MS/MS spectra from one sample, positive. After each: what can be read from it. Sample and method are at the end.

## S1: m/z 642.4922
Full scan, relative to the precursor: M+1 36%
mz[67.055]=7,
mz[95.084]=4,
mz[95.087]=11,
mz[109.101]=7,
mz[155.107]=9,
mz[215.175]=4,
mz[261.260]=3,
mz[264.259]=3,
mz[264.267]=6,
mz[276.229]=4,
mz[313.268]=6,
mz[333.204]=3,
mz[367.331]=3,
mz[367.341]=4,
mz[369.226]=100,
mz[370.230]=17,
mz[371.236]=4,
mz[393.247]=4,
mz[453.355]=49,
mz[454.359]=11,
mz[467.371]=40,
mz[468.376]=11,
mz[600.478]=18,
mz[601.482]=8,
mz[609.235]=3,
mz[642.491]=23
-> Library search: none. Candidate ion formulas, none certain: C36H68NO8+ (91% of fragment height). Assuming C36H68NO8+: assigned ions: 600.478 C34H66NO7+, 467.371 C28H51O5+, 453.355 C27H49O5+, 369.226 C20H33O6+, 276.229 C18H30NO+, 264.267 C18H34N+, 155.107 C9H15O2+, 109.101 C8H13+, 95.087 C7H11+, 67.055 C5H7+. Neutral losses: C2H2O to 600.478. Retention time: 13.5 min. Collision energy 15.

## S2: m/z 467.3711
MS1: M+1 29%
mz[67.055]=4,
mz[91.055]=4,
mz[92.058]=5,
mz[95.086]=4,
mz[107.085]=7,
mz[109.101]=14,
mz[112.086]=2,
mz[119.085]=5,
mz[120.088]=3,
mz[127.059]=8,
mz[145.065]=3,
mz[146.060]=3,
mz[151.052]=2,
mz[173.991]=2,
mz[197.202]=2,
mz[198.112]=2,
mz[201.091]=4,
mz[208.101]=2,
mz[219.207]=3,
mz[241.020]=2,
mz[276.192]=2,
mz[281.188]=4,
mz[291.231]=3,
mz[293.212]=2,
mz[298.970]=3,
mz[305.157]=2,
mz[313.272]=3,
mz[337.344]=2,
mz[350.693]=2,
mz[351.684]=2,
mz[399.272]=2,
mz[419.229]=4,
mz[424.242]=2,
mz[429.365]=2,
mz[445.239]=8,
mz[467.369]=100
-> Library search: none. No confident formula. Small ions: 109.101 C8H13+, 95.086 C7H11+, 67.055 C5H7+. Retention time: 13.5 min. Collision energy 15.

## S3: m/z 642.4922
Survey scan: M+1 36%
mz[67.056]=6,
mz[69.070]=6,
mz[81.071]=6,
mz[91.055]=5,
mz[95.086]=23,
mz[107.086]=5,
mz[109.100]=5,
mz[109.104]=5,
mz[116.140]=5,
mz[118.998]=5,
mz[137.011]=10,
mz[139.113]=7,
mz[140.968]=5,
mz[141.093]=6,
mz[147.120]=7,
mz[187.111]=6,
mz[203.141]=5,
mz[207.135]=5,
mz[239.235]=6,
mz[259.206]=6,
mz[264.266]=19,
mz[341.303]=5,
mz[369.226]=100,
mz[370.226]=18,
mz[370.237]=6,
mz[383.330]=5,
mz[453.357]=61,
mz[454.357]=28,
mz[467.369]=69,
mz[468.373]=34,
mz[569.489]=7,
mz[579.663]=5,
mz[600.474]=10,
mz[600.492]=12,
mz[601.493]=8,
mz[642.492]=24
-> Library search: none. No confident formula. Small ions: 107.086 C8H11+, 81.071 C6H9+, 69.070 C5H9+, 67.056 C5H7+. Retention time: 13.5 min. Collision energy 15.

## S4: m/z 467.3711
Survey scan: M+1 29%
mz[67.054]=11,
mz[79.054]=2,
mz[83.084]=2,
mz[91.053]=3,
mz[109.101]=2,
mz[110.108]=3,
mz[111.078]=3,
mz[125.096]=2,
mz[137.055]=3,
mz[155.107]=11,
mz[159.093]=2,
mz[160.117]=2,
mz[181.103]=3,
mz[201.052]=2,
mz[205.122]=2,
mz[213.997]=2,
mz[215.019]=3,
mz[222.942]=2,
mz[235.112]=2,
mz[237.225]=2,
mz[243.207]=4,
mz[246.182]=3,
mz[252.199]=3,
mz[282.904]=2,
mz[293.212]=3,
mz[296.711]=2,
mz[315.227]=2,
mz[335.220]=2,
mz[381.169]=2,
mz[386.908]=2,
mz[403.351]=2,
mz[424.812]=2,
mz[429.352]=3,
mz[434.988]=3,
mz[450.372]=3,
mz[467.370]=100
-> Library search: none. No confident formula. Neutral losses: CH2O2 + H2O to 403.351. Small ions: 83.084 C6H11+. Retention time: 13.5 min. Collision energy 15.

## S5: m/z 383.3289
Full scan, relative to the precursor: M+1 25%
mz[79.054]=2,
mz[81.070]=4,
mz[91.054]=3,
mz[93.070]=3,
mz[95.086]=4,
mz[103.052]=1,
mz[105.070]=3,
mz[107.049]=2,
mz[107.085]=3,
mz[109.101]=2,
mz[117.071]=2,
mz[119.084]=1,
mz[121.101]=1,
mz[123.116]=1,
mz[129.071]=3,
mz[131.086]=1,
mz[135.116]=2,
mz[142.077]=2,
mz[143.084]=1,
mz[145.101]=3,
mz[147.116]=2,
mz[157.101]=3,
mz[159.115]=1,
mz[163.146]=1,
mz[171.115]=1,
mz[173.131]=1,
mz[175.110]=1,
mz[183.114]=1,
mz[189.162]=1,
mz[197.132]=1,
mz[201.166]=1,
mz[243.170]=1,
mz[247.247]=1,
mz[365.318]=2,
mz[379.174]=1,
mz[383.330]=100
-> Tentatively alfacalcidol, C=C1C(=CC=C2CCCC3(C)C2CCC3C(C)CCCC(C)C)CC(O)CC1O or a related isomer (C27H44O2, [M+H-H2O]+). Estimated probability 0.51. Retention time: 13.5 min. Collision energy 15.
Candidates, with the chance of each: alfacalcidol, C=C1C(=CC=C2CCCC3(C)C2CCC3C(C)CCCC(C)C)CC(O)CC1O as [M+H-H2O]+, p=28%; CC(C)CCCC(C)C1CCC2C3=CC=C4CC(O)C=CC4(C)C3CCC21C as [M+H]+, p=13%; C=C1CCC(O)(O)CC1=CC=C1CCCC2(C)C1CCC2C(C)CCCC(C)C as [M+H-H2O]+, p=6%; 3,5-cholestadien-7-one, CC(C)CCCC(C)C1CCC2C3C(=O)C=C4C=CCCC4(C)C3CCC12C as [M+H]+, p=5%; C=C1C=CC(O)CC1=CC=C1CCCC2(C)C1CCC2C(C)CCCC(C)C as [M+H]+ (in silico), p=3%; none of these, p=45%
Assigned peaks: 79.054: C6H7+; 81.070: C6H9+; 91.054: C7H7+; 93.070: C7H9+; 95.086: C7H11+; 103.052: C8H7+; 105.070: C8H9+; 107.049: C7H7O+; 107.085: C8H11+; 109.101: C8H13+; 117.071: C9H9+; 119.084: C9H11+; 121.101: C9H13+; 123.116: C9H15+; 129.071: C10H9+; 131.086: C10H11+; 135.116: C10H15+; 145.101: C11H13+; 147.116: C11H15+; 157.101: C12H13+; 159.115: C12H15+; 163.146: C12H19+; 171.115: C13H15+; 173.131: C13H17+; 175.110: C12H15O+; 183.114: C14H15+; 189.162: C14H21+; 197.132: C15H17+; 365.318: C27H41+ (H2O lost); 383.330: C27H43O+ precursor

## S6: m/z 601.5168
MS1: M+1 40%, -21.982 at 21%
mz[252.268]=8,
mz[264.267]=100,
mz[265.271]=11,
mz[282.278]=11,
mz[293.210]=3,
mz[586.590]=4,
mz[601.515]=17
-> Best ion formula, uncertain: C39H69O4+. The call may need more than this one scan. Some main peaks are unassigned, so the spectrum may be mixed. Retention time: 13.5 min. Collision energy 15.

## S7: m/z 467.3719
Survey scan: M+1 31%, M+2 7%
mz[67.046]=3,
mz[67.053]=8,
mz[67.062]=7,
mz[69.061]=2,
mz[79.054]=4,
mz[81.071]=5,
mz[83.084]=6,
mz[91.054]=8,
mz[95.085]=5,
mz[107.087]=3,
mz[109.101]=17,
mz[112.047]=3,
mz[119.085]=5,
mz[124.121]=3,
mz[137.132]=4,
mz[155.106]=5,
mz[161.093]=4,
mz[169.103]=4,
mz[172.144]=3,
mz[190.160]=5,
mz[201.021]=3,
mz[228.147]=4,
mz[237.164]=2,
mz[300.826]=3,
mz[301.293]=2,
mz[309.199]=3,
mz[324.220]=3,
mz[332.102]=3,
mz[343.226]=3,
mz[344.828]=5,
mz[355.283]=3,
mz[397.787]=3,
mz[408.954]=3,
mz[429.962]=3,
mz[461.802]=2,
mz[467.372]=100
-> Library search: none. No confident formula. Small ions: 107.087 C8H11+, 83.084 C6H11+, 81.071 C6H9+. Retention time: 13.5 min. Collision energy 15.

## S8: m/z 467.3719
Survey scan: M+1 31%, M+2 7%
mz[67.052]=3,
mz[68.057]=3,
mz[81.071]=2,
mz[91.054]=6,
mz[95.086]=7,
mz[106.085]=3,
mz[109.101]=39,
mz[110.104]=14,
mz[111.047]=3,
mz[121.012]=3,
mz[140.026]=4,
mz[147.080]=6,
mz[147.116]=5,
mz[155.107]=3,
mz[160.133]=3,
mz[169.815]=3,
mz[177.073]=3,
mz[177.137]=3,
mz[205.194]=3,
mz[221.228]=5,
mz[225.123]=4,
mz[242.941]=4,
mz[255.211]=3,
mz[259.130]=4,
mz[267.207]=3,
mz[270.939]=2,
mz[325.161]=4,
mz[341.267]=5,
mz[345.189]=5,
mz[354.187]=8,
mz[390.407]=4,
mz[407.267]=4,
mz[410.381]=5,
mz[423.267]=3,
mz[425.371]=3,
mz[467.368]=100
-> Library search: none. No confident formula. Small ions: 106.085 C4H12NO2+, 95.086 C7H11+, 81.071 C6H9+. Retention time: 13.6 min. Collision energy 15.

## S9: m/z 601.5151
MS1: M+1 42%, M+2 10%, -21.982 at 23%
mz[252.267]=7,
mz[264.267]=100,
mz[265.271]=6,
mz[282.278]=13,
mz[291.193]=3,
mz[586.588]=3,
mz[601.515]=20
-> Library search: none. Candidate ion formulas, none certain: C34H69N2O6+ (73% of fragment height). Retention time: 13.6 min. Collision energy 15.

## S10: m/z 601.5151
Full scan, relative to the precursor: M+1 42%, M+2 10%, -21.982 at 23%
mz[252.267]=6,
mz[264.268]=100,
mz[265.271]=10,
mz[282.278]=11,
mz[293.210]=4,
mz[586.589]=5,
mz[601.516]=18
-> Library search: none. Candidate ion formulas, none certain: C34H69N2O6+ (76% of fragment height). Retention time: 13.6 min. Collision energy 15.

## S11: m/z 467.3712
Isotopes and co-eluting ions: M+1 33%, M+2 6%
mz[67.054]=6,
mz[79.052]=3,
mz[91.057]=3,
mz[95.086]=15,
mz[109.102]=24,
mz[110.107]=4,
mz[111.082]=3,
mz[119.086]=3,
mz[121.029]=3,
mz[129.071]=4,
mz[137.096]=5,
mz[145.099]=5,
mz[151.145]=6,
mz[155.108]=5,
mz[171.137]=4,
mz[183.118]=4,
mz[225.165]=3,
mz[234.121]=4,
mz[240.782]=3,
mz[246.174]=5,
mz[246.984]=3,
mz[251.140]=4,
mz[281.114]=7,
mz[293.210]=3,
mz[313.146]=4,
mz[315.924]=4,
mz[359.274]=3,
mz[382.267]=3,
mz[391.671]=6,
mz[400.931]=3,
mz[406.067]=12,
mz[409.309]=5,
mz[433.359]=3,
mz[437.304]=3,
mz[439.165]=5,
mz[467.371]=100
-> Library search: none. No confident formula. Small ions: 155.108 C9H15O2+, 109.102 C8H13+, 95.086 C7H11+. Retention time: 13.6 min. Collision energy 15.

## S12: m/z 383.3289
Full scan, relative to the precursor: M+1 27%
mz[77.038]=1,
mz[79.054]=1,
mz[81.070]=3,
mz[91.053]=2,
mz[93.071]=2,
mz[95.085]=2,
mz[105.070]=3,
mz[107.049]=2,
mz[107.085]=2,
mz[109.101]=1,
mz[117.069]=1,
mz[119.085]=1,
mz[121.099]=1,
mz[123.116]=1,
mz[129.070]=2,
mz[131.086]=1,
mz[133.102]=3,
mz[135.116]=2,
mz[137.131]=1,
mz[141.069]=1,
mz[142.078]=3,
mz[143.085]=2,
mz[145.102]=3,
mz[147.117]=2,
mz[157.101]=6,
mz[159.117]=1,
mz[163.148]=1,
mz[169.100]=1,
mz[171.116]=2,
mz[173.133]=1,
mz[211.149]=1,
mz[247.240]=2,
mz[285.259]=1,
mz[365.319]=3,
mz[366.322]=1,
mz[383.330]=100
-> Tentatively alfacalcidol, C=C1C(=CC=C2CCCC3(C)C2CCC3C(C)CCCC(C)C)CC(O)CC1O or a related isomer (C27H44O2, [M+H-H2O]+). Estimated probability 0.51. Retention time: 13.6 min. Collision energy 15.
Candidates, with the chance of each: alfacalcidol, C=C1C(=CC=C2CCCC3(C)C2CCC3C(C)CCCC(C)C)CC(O)CC1O as [M+H-H2O]+, p=34%; CC(C)CCCC(C)C1CCC2C3=CC=C4CC(O)C=CC4(C)C3CCC21C as [M+H]+, p=12%; C=C1C(O)CC(=CC=C2CCCC3(C)C2CCC3C(C)CCCC(C)C)CC1O as [M+H-H2O]+, p=11%; C=C1CCC(O)CC1=CC(O)=C1CCCC2(C)C1CCC2C(C)CCCC(C)C as [M+H-H2O]+, p=9%; C=C1C(=CC=C2CCCC3(C)C2CCC3C(C)CCCC(C)C)CCC(O)C1O as [M+H-H2O]+, p=6%; none of these, p=28%
Assigned peaks: 77.038: C6H5+; 79.054: C6H7+; 81.070: C6H9+; 91.053: C7H7+; 93.071: C7H9+; 95.085: C7H11+; 105.070: C8H9+; 107.049: C7H7O+; 107.085: C8H11+; 109.101: C8H13+; 117.069: C9H9+; 119.085: C9H11+; 121.099: C9H13+; 123.116: C9H15+; 129.070: C10H9+; 131.086: C10H11+; 133.102: C10H13+; 135.116: C10H15+; 137.131: C10H17+; 141.069: C11H9+; 143.085: C11H11+; 145.102: C11H13+; 147.117: C11H15+; 157.101: C12H13+; 159.117: C12H15+; 163.148: C12H19+; 169.100: C13H13+; 171.116: C13H15+; 173.133: C13H17+; 211.149: C16H19+; 247.240: C18H31+; 285.259: C21H33+ (C6H10O lost); 365.319: C27H41+ (H2O lost); 383.330: C27H43O+ precursor

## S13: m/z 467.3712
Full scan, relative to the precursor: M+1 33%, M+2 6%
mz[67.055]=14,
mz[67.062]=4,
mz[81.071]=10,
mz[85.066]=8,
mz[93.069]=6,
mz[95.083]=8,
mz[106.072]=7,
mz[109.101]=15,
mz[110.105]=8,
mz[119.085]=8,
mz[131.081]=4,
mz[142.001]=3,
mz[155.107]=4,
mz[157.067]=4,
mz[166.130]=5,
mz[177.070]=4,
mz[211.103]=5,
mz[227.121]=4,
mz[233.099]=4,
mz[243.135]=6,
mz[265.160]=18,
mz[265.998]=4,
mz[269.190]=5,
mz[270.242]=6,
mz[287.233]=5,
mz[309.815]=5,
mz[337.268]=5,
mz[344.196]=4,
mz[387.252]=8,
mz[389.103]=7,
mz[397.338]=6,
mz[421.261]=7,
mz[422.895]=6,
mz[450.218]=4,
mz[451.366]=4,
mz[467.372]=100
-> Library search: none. No confident formula. Small ions: 109.101 C8H13+, 85.066 C5H9O+, 81.071 C6H9+, 67.055 C5H7+. Retention time: 13.6 min. Collision energy 15.

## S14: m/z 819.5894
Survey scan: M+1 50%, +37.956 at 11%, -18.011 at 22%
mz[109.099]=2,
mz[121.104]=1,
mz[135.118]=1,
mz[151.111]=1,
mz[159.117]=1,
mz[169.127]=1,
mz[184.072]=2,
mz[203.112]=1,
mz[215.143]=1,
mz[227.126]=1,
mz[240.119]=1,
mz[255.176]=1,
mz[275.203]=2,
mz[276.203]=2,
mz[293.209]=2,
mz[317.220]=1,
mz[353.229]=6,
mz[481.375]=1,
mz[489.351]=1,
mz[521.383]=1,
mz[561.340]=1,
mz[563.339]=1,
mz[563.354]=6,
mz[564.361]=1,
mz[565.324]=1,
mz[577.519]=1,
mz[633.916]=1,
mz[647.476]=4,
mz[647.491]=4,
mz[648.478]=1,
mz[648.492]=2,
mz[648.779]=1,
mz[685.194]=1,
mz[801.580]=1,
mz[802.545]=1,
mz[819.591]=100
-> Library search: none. No confident formula. Neutral losses: H2O to 801.580. Small ions: 135.118 C10H15+. Retention time: 13.6 min. Collision energy 15.

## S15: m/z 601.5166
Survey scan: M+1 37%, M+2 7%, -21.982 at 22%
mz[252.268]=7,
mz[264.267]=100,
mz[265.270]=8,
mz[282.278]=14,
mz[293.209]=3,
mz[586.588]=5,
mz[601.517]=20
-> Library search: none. Candidate ion formulas, none certain: C34H69N2O6+ (82% of fragment height). Retention time: 13.6 min. Collision energy 15.

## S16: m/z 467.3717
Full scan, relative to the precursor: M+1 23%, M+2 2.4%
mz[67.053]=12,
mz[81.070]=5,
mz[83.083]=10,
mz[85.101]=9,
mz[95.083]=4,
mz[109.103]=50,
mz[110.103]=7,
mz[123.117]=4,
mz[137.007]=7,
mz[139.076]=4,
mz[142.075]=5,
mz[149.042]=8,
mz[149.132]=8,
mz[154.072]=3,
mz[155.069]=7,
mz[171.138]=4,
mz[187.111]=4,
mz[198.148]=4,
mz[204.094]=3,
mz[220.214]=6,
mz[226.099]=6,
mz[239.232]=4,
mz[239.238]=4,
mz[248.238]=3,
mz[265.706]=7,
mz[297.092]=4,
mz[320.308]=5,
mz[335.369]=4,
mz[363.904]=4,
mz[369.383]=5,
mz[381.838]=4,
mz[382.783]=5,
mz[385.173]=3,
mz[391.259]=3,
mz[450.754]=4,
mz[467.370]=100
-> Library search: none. No confident formula. Small ions: 85.101 C6H13+, 81.070 C6H9+. Retention time: 13.6 min. Collision energy 15.

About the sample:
Instrument: Waters SYNAPT G2-S
